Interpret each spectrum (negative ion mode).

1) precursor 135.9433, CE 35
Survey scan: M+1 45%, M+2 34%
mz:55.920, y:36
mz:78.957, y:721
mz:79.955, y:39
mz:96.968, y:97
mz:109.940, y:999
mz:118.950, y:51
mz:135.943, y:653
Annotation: Likely inorganic or metal-containing ion. (p = 0.80). Retention time: 804 s.

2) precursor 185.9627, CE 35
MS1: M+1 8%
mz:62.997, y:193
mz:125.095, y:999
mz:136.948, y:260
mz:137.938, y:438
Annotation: Likely inorganic or metal-containing ion. A better scan would help confirm this. (p = 0.78). Retention time: 794 s.

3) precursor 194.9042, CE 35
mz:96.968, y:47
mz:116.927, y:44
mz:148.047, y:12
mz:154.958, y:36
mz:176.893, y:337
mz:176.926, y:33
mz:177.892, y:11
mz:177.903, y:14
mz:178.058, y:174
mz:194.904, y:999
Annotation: Likely inorganic or metal-containing ion. (p = 0.80). Retention time: 807 s.

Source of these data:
Organism: Mus musculus
Instrument: Thermo Q Exactive Orbitrap
Preparation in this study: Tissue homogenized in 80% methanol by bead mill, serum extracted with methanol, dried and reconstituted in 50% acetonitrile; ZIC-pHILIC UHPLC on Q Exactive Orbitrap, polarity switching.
Material: fetal brain
Genotype: wild type dam
Time: embryonic day 18
Treatment: 13C-glucose infusion of dam for 3 hours
Health: normal pregnancy (euglycemic)
Title: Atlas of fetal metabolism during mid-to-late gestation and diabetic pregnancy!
